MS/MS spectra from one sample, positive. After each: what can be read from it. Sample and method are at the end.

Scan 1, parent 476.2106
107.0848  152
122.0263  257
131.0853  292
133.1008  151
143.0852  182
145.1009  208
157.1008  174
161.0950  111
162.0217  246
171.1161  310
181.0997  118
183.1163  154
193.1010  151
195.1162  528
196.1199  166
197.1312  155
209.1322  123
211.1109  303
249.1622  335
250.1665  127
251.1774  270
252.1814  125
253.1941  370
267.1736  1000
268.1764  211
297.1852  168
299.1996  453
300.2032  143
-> By mass alone: 171.1161 C13H15+, 157.1008 C12H13+, 145.1009 C11H13+, 143.0852 C11H11+, 133.1008 C10H13+, 131.0853 C10H11+, 107.0848 C8H11+. No confident formula. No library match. Retention time: 137 s.

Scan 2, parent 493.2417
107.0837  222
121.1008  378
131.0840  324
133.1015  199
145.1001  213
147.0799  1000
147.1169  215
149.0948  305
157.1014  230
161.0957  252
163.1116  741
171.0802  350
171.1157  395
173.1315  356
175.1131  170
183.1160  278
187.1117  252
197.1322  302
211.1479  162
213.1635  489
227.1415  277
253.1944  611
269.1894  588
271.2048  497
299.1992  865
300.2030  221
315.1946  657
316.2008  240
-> Likely formula C26H36O9 ([M+H]+, ion C26H37O9+). Retention time: 139 s.
Fragment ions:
  121.1008 C9H13+
  131.0840 C10H11+
  133.1015 C10H13+
  145.1001 C11H13+
  147.0799 C10H11O+
  147.1169 C11H15+
  149.0948 C10H13O+
  157.1014 C12H13+
  161.0957 C11H13O+
  163.1116 C11H15O+
  171.0802 C12H11O+
  171.1157 C13H15+
  173.1315 C13H17+
  183.1160 C14H15+
  187.1117 C13H15O+
  197.1322 C15H17+
  211.1479 C16H19+
  213.1635 C16H21+
  227.1415 C16H19O+
  253.1944 C19H25+
  269.1894 C19H25O+
  271.2048 C19H27O+
  299.1992 C20H27O2+
  315.1946 C20H27O3+

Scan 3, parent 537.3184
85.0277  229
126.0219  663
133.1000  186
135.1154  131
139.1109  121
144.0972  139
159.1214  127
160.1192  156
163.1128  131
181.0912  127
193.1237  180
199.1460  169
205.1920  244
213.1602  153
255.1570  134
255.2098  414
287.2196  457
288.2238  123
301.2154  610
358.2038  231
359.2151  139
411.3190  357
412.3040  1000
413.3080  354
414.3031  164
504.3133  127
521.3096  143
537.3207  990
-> Likely formula C25H48N2O8S ([M+H]+, ion C25H49N2O8S+). Likely class: Fatty Acyls. A better scan would help confirm this. Retention time: 141 s.
Fragment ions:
  85.0277 C4H5O2+
  126.0219 C2H8NO3S+
  133.1000 C10H13+
  135.1154 C10H15+
  139.1109 C9H15O+
  181.0912 C10H15NS+•
  193.1237 C9H21O2S+
  199.1460 C15H19+
  213.1602 C11H21N2O2+
  255.1570 C14H23O4+
  255.2098 C19H27+
  287.2196 C16H31O4+
  358.2038 C18H32NO4S+
  359.2151 C17H31N2O6+
  411.3190 C23H43N2O4+
  412.3040 C23H42NO5+
  414.3031 C23H44NO3S+
Ranked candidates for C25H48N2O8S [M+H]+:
  18% C[N+](C)(C)CC(CC(=O)[O-])OC(=O)CCCCCCCCCCCCCCC(=O)NCCS(=O)(=O)O (in silico)
  82% not listed

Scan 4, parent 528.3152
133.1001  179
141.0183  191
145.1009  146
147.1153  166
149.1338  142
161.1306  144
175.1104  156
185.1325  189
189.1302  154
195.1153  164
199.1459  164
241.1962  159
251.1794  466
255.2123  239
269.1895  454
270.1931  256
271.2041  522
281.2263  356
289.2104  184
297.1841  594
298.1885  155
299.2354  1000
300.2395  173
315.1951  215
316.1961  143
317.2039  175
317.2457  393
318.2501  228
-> Best ion formula, uncertain: C27H46NO9+. Retention time: 142 s.
Fragment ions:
  133.1001 C10H13+
  141.0183 C6H5O4+
  145.1009 C11H13+
  147.1153 C11H15+
  175.1104 C12H15O+
  185.1325 C14H17+
  195.1153 C15H15+
  251.1794 C19H23+
  269.1895 C19H25O+
  271.2041 C19H27O+
  281.2263 C21H29+
  299.2354 C21H31O+
  317.2457 C21H33O2+
Ranked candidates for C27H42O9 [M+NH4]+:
  14% 17alpha-hydroxypregnanolone glucuronide, CC(=O)C1(O)CCC2C3CCC4CC(OC5OC(C(=O)O)C(O)C(O)C5O)CCC4(C)C3CCC21C
  86% not listed

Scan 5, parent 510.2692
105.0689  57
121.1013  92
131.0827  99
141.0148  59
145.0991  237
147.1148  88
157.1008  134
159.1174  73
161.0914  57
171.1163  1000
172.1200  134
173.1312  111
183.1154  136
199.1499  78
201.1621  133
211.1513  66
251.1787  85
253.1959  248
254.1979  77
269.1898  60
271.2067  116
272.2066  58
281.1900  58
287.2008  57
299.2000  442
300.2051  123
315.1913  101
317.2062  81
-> Likely formula C26H36O9 ([M+NH4]+, ion C26H40NO9+). Retention time: 146 s.
Fragment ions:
  105.0689 C8H9+
  121.1013 C9H13+
  157.1008 C12H13+
  171.1163 C13H15+
  173.1312 C13H17+
  183.1154 C14H15+
  201.1621 C15H21+
  251.1787 C19H23+
  269.1898 C19H25O+
  281.1900 C20H25O+
  287.2008 C19H27O2+
  299.2000 C20H27O2+

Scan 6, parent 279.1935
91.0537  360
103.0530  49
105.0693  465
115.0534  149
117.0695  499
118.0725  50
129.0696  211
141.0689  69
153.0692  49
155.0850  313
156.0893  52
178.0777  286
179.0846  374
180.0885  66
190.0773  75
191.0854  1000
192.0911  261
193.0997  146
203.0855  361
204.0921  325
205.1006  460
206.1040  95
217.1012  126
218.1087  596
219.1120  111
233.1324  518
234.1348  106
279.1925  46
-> By mass alone: 117.0695 C9H9+, 105.0693 C8H9+, 91.0537 C7H7+. No confident formula. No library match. Retention time: 146 s.

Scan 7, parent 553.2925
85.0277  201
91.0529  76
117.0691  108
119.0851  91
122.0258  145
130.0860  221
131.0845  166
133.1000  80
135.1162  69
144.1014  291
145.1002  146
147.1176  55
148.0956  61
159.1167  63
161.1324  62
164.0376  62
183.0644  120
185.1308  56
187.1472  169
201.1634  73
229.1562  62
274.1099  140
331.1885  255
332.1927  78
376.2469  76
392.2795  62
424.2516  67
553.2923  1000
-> By mass alone: 161.1324 C12H17+, 159.1167 C12H15+, 148.0956 C6H14NO3+, 145.1002 C11H13+, 135.1162 C10H15+, 133.1000 C10H13+, 131.0845 C10H11+, 130.0860 C6H12NO2+, 119.0851 C9H11+, 117.0691 C9H9+, 85.0277 C4H5O2+. No confident formula. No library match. Retention time: 150 s.

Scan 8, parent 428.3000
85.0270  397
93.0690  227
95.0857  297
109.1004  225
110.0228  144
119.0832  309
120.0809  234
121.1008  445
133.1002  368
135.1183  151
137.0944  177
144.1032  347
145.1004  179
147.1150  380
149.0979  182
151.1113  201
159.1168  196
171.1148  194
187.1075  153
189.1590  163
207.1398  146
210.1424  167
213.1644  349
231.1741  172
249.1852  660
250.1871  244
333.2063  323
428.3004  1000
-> Tentatively the lipid CAR 16:2;O2 (C23H41NO6, [M+H]+). Retention time: 151 s.

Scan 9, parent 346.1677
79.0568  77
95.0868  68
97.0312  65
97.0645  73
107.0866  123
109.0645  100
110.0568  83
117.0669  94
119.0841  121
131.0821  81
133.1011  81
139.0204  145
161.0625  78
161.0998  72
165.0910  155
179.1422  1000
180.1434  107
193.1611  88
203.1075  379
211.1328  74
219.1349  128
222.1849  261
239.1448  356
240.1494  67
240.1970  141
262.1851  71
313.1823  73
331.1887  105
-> Likely formula C16H27NO5S ([M+H]+, ion C16H28NO5S+). Retention time: 152 s.
Fragment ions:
  97.0645 C6H9O+
  109.0645 C7H9O+
  119.0841 C9H11+
  133.1011 C10H13+
  139.0204 C7H7OS+
  161.0625 C7H13O2S+
  165.0910 C10H13O2+
  179.1422 C12H19O+
  211.1328 C12H19O3+
  222.1849 C14H24NO+
  239.1448 C14H23OS+
Ranked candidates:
  9% CCCCCc1oc(CCC(=O)NCCS(=O)(=O)O)c(C)c1C as [M+H]+ (in silico)
  3% COC(=O)C(C)CSC1C(C)CC2CCC3OC(=O)C1C23O as [M+NH4]+
  88% not listed

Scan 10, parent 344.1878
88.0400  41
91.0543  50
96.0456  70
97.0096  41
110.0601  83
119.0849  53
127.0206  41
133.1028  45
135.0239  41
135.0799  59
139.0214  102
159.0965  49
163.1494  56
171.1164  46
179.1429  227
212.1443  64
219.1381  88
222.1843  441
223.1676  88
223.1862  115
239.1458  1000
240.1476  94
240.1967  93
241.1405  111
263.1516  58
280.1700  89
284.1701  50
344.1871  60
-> Best ion formula, uncertain: C17H30NO4S+. Retention time: 153 s.
Fragment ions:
  88.0400 C3H6NO2+
  91.0543 C7H7+
  97.0096 C5H5S+
  110.0601 C6H8NO+
  119.0849 C9H11+
  127.0206 C6H7OS+
  135.0799 C9H11O+
  139.0214 C7H7OS+
  171.1164 C13H15+
  179.1429 C12H19O+
  219.1381 C14H19O2+
  222.1843 C14H24NO+
  223.1676 C14H23O2+
  239.1458 C14H23OS+
  280.1700 C16H26NOS+
  344.1871 C17H30NO4S+ (precursor)

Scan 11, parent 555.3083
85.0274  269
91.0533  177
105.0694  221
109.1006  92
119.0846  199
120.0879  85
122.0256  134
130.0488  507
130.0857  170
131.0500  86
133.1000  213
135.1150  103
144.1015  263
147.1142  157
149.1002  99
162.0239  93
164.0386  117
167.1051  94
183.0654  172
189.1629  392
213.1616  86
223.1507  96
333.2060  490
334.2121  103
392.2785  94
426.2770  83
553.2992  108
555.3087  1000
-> Best ion formula, uncertain: C28H47N2O7S+. A better scan would help confirm this. Retention time: 154 s.
Fragment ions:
  85.0274 C4H5O2+
  91.0533 C7H7+
  105.0694 C8H9+
  109.1006 C8H13+
  119.0846 C9H11+
  122.0256 C3H8NO2S+
  130.0488 C5H8NO3+
  130.0857 C6H12NO2+
  133.1000 C10H13+
  144.1015 C7H14NO2+
  162.0239 C8H6N2S+•
  164.0386 C8H8N2S+•
  167.1051 C10H15O2+
  183.0654 C9H11O4+
  189.1629 C14H21+
  213.1616 C16H21+
  223.1507 C14H23S+
  392.2785 C23H38NO4+
  555.3087 C28H47N2O7S+ (precursor)

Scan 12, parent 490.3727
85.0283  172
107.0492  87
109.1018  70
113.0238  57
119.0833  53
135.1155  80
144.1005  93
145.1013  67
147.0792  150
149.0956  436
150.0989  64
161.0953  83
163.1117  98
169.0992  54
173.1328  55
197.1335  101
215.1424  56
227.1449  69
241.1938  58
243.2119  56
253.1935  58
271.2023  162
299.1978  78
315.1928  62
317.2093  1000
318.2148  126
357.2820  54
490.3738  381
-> Best ion formula, uncertain: C26H52NO7+. A better scan would help confirm this. Much of the strong signal is not assigned to this ion. Retention time: 155 s.

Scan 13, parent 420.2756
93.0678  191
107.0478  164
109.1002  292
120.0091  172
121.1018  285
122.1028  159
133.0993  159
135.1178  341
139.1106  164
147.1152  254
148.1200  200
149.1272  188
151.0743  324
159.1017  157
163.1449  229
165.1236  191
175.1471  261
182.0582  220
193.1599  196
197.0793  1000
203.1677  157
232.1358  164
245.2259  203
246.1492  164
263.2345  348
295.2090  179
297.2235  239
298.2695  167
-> Best ion formula, uncertain: C24H38NO5+. Retention time: 157 s.

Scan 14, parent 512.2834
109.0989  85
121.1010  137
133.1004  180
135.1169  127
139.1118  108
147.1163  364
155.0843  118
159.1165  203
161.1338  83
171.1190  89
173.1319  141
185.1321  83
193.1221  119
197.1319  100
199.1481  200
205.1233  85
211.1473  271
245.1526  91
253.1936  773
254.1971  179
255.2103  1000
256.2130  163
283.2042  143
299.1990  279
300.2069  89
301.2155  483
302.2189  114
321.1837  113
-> Best ion formula, uncertain: C26H42NO9+. Retention time: 162 s.
Fragment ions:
  121.1010 C9H13+
  133.1004 C10H13+
  135.1169 C10H15+
  139.1118 C9H15O+
  147.1163 C11H15+
  155.0843 C12H11+
  159.1165 C12H15+
  173.1319 C13H17+
  185.1321 C14H17+
  193.1221 C12H17O2+
  197.1319 C15H17+
  199.1481 C15H19+
  211.1473 C16H19+
  245.1526 C16H21O2+
  253.1936 C19H25+
  255.2103 C19H27+
  283.2042 C20H27O+
  299.1990 C20H27O2+
  301.2155 C20H29O2+

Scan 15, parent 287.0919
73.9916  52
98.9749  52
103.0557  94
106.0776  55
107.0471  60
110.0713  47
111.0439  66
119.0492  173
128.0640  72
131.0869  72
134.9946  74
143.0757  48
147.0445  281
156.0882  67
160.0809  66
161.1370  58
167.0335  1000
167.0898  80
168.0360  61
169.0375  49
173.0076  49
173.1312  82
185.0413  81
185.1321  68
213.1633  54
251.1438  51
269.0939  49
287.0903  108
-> [M+H]+ of C16H14O5; a weak lead is Sakuranetin, COc1cc(O)c2c(c1)OC(c1ccc(O)cc1)CC2=O or something close to it. Likely class: Flavonoids. Retention time: 167 s.
Fragment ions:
  111.0439 C6H7O2+
  119.0492 C8H7O+
  167.0335 C8H7O4+
  287.0903 C16H15O5+ (precursor)
Ranked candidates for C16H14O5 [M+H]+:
  26% Sakuranetin, COc1cc(O)c2c(c1)OC(c1ccc(O)cc1)CC2=O
  12% Helichrysetin, COc1cc(O)cc(O)c1C(=O)C=Cc1ccc(O)cc1
  4% Poriol, Cc1c(O)cc2c(c1O)C(=O)CC(c1ccc(O)cc1)O2
  3% COc1cc(O)c2c(c1)C(=O)CC(c1ccc(O)cc1)O2
  55% not listed

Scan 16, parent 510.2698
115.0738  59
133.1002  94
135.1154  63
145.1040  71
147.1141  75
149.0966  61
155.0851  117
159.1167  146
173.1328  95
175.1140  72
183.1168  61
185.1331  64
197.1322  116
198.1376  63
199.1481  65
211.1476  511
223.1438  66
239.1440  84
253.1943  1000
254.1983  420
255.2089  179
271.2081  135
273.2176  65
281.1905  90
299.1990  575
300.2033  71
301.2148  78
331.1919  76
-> Best ion formula, uncertain: C26H40NO9+. A better scan would help confirm this. Retention time: 168 s.
Fragment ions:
  133.1002 C10H13+
  135.1154 C10H15+
  155.0851 C12H11+
  159.1167 C12H15+
  173.1328 C13H17+
  183.1168 C14H15+
  197.1322 C15H17+
  199.1481 C15H19+
  211.1476 C16H19+
  253.1943 C19H25+
  255.2089 C19H27+
  281.1905 C20H25O+
  299.1990 C20H27O2+
  301.2148 C20H29O2+

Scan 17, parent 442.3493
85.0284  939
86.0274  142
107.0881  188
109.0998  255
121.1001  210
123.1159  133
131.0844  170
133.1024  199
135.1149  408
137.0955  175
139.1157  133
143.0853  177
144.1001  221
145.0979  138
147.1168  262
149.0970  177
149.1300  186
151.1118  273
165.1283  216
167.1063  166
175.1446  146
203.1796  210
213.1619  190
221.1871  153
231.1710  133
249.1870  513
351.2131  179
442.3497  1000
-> Best ion formula, uncertain: C25H48NO5+. A better scan would help confirm this. Retention time: 170 s.

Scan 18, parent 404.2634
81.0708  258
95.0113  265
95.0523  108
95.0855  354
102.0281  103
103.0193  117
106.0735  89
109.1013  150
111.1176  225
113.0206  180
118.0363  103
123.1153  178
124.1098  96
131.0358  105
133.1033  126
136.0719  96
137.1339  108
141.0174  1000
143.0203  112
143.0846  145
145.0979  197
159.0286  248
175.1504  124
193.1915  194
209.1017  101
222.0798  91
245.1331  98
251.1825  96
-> Likely formula C20H34O7 ([M+NH4]+, ion C20H38NO7+). Retention time: 176 s.
Fragment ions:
  95.0113 C5H3O2+
  95.0855 C7H11+
  109.1013 C8H13+
  123.1153 C9H15+
  141.0174 C6H5O4+
  143.0846 C11H11+
  159.0286 C6H7O5+
  209.1017 C8H17O6+
Ranked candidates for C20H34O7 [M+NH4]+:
  39% CCCCCCCCCCCCCC(=O)OCC(O)C1OC(=O)C(O)=C1O
  6% CCCCCCCCCCCCCC(=O)OC1=C(O)C(=O)OC1C(O)CO
  4% CCCCCCCCCCCCOC1=C(O)C(C(O)COC(C)=O)OC1=O
  51% not listed

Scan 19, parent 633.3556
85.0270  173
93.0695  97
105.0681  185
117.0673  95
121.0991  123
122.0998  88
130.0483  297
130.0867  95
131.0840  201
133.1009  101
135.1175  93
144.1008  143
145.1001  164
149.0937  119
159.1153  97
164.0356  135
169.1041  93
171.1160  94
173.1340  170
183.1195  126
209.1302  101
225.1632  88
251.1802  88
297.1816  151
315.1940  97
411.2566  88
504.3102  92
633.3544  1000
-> Precursor loses C5H7NO3 to 504.3102. By mass alone: 171.1160 C13H15+, 159.1153 C12H15+, 145.1001 C11H13+, 133.1009 C10H13+, 130.0867 C6H12NO2+, 93.0695 C7H9+. No confident formula. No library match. Retention time: 181 s.

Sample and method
Organism or sample type: Mus musculus
Instrument: impact
Study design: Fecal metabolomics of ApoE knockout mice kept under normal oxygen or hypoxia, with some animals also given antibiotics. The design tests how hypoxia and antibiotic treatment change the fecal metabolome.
Material: feces
Genotype: ApoE knockout
Dataset: ApoE-Knockout Mice Hypoxia Antibiotics
